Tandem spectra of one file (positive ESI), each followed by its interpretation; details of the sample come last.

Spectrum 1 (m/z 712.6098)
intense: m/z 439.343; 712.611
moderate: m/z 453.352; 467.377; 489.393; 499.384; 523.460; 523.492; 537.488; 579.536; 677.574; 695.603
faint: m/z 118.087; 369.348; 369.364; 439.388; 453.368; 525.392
Losses from the precursor: H2O + NH3 to 677.574. Low-mass fragments fit 118.087 C5H12NO2+. Formula: undetermined. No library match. Elutes at 8.0 min.

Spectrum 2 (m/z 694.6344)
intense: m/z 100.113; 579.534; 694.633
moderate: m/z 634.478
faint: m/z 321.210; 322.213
Ion formula probably C43H84NO5+. Elutes at 8.0 min.

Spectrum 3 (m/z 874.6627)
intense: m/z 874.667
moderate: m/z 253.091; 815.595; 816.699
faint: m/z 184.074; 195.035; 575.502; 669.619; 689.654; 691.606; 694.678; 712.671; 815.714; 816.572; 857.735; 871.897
Ion formula probably C50H94NNaO7P+. Elutes at 8.5 min.

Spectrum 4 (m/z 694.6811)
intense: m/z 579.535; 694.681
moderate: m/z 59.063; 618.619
Likely inorganic or metal-containing ion. Elutes at 8.8 min.

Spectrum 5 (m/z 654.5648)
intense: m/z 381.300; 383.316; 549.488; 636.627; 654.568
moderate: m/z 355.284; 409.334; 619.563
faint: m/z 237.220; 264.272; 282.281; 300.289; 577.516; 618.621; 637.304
C39H76NO6+; most likely C39H72O6 as [M+NH4]+. No structure assigned. Elutes at 8.5 min.

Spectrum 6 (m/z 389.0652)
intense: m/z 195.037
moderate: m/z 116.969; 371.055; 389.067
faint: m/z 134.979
The ion at 195.037 would be the monomer if this is a proton-bound dimer. Losses from the precursor: H2O to 371.055. Formula: undetermined. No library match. Elutes at 8.5 min.

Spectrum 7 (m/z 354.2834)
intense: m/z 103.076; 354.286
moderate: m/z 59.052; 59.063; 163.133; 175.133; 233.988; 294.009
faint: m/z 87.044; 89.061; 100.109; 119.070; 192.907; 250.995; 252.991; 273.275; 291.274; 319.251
Low-mass fragments fit 163.133 C8H19O3+, 119.070 C5H11O3+, 103.076 C5H11O2+, 89.061 C4H9O2+, 87.044 C4H7O2+. Formula: undetermined. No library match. Elutes at 8.8 min.

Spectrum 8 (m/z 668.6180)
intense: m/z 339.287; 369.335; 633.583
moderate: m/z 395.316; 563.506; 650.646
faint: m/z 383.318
Losses from the precursor: H2O + NH3 to 633.583. The ion is C41H82NO5+. A better scan would help confirm this. Elutes at 8.7 min.

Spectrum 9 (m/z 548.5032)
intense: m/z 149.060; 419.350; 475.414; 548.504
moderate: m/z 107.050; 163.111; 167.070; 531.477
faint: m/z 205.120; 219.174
Likely Irganox 1076, CCCCCCCCCCCCCCCCCCOC(=O)CCc1cc(C(C)(C)C)c(O)c(C(C)(C)C)c1 or a close isomer (C35H62O3, [M+NH4]+). Elutes at 8.3 min.
Possible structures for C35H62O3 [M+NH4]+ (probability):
  Irganox 1076, CCCCCCCCCCCCCCCCCCOC(=O)CCc1cc(C(C)(C)C)c(O)c(C(C)(C)C)c1, p=77%
  octadecyl 3-(2,3-ditert-butyl-4-hydroxyphenyl)propanoate, CCCCCCCCCCCCCCCCCCOC(=O)CCc1ccc(O)c(C(C)(C)C)c1C(C)(C)C, p=3%
  not listed, p=20%

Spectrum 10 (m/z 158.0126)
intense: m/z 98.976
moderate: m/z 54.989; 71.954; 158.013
Likely inorganic or metal-containing ion. Elutes at 8.5 min.

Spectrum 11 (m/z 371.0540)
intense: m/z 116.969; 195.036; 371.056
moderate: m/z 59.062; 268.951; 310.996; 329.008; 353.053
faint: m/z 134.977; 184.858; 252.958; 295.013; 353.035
Likely metal adduct ion. Elutes at 8.2 min.

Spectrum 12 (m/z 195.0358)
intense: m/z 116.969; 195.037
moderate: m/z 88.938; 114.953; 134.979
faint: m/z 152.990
Likely inorganic or metal-containing ion. Elutes at 8.6 min.

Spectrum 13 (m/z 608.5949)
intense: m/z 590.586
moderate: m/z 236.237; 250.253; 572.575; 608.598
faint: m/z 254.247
Losses from the precursor: H2O to 590.586. Main product ions: 590.586 C39H76NO2+, 236.237 C16H30N+. Tentatively the lipid Cer 39:1;O2 (C39H77NO3, [M+H]+). Elutes at 8.3 min.

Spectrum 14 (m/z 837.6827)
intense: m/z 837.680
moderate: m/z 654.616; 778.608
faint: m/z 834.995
Losses from the precursor: C3H9N to 778.608. Likely the lipid SM 42:1;O2 (C47H95N2O6P, [M+Na]+). Elutes at 8.3 min.

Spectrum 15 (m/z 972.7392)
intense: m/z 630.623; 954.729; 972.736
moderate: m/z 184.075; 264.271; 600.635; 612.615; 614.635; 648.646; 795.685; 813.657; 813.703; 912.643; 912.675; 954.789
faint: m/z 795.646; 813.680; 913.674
Losses from the precursor: H2O to 954.729. C54H102NO13+; most likely C54H101NO13 as [M+H]+. No structure assigned. A better scan would help confirm this. Elutes at 7.7 min.

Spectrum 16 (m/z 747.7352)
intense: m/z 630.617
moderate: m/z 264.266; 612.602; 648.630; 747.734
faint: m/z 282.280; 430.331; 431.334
Tentatively the lipid Cer 48:3;O2 (C48H91NO3, [M+NH4]+). Elutes at 8.5 min.

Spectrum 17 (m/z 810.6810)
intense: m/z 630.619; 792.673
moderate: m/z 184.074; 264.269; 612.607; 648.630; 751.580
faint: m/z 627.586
Losses from the precursor: H2O to 792.673, C6H12O6 to 630.619. Fragment formulas: 792.673 C48H90NO7+, 648.630 C42H82NO3+, 630.619 C42H80NO2+, 264.269 C18H34N+. Tentatively the lipid HexCer 42:2;O2 (C48H91NO8, [M+H]+). Elutes at 8.0 min.

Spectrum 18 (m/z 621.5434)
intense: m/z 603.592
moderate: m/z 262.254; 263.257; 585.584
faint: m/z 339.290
Ion formula probably C39H73O5+. Some main peaks are unassigned, so the spectrum may be mixed. Elutes at 8.1 min.

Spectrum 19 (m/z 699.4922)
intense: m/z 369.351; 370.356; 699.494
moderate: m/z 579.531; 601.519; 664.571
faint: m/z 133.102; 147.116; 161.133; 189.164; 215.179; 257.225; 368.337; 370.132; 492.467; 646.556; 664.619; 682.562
Ion formula probably C37H73NaO8P+. Elutes at 8.8 min.

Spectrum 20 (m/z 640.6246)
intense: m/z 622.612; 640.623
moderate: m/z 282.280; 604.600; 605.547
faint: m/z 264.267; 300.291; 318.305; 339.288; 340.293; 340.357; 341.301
Tentatively the lipid Cer 40:0;O3 (C40H81NO4, [M+H]+). Elutes at 8.3 min.

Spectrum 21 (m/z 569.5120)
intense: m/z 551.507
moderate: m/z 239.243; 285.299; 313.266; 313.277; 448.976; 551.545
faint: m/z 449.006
Formula candidates: C35H69O5+ (32% of fragment height). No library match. Elutes at 8.0 min.

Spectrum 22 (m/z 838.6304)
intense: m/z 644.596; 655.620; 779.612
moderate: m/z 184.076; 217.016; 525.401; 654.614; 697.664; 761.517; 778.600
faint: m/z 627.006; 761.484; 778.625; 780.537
The ion is C46H90NNaO8P+. Another ion of the same compound would help confirm this. Elutes at 8.6 min.

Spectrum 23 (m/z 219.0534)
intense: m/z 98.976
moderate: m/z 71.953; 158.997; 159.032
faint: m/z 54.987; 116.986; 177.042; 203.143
Likely metal adduct ion. Elutes at 8.7 min.

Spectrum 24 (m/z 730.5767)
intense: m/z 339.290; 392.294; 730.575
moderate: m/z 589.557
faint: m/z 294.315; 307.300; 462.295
Losses from the precursor: C2H8NO4P to 589.557. Fragment formulas: 589.557 C39H73O3+, 339.290 C21H39O3+, 307.300 C21H39O+. Tentatively the lipid PE O-36:2 (C41H80NO7P, [M+H]+). Elutes at 7.8 min.

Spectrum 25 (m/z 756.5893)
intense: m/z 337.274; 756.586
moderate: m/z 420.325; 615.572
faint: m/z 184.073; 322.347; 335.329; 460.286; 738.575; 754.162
Losses from the precursor: C2H8NO4P to 615.572. Formula candidates: C41H84NNaO7P+ (85% of fragment height). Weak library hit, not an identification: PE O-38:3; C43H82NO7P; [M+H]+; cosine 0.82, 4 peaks. Elutes at 7.9 min.

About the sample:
Sample origin: Homo sapiens
Study design: Plasma from patients with treatment-resistant depression undergoing electroconvulsive therapy was profiled by untargeted LC-MS. Samples were taken before the first ECT treatment and about 3 weeks later, before the tenth treatment, to look for biomarkers of treatment response.
Time: about 3 weeks, before tenth ECT
Treatment: electroconvulsive therapy
Material: blood plasma
Method: QTOF positive mode
Clinical group: treatment-resistant depression
Title: Metabolomics Workbench ST000775 - GNPS - Michigan Biomarkers for Refractory Depression (Bluebird) metabolomics pilot study
Keywords: Metabolomics Workbench, ST000775, MS analysis
Accession: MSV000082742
